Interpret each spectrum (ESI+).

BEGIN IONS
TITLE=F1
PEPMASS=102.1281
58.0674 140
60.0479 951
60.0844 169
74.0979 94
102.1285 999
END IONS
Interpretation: Tentative composition C6H16N+. Some main peaks are unassigned, so the spectrum may be mixed. Eluted at 406 s.

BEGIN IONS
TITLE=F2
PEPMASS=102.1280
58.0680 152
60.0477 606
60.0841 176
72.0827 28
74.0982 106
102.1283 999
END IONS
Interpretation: Tentative composition C6H16N+. Eluted at 476 s.

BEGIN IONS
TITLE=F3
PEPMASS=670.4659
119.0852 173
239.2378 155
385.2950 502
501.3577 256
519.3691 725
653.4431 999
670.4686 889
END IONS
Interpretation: Tentative composition C40H64NO7+. Eluted at 305 s.

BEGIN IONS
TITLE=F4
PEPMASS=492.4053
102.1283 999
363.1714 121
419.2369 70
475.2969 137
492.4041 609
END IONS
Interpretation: Tentative composition C30H54NO4+. This spectrum alone may not be enough to confirm it. Eluted at 498 s.

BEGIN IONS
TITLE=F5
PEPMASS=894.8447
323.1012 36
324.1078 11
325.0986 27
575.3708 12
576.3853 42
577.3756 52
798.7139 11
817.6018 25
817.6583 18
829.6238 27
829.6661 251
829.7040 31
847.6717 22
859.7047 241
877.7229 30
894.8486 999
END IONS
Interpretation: Tentative composition C56H112NO6+. A better scan would help confirm this. Eluted at 654 s.

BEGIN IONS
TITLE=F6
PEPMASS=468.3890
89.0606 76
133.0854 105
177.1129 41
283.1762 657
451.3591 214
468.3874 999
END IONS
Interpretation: Tentatively Hexaethylene glycol monododecyl ether, CCCCCCCCCCCCOCCOCCOCCOCCOCCOCCO or a related isomer (C24H50O7, [M+NH4]+). Class: Organooxygen compounds. Eluted at 472 s.
Ranked candidates for C24H50O7 [M+NH4]+: Hexaethylene glycol monododecyl ether, CCCCCCCCCCCCOCCOCCOCCOCCOCCOCCO: 29%; CCCCCCCCCCC(C)OCCOCCOCCOCCOCCOCCO (in silico): 4%; CCCCCCCC(CCCC)OCCOCCOCCOCCOCCOCCO: 3%; something else: 64%

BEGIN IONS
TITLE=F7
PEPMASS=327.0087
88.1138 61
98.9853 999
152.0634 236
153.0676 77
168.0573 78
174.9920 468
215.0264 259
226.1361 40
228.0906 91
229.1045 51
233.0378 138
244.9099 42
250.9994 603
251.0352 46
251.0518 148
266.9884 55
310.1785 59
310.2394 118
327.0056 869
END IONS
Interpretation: Likely formula C9H18Cl3O4P ([M+H]+, ion C9H19Cl3O4P+). Eluted at 478 s.

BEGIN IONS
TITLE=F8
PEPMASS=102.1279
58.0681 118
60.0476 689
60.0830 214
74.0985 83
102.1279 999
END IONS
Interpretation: Tentative composition C6H16N+. Eluted at 390 s.

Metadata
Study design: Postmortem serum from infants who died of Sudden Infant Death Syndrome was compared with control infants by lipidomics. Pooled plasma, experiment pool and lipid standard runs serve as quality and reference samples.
Method: positive mode
Run type: standard
Material: lipid standards
Dataset: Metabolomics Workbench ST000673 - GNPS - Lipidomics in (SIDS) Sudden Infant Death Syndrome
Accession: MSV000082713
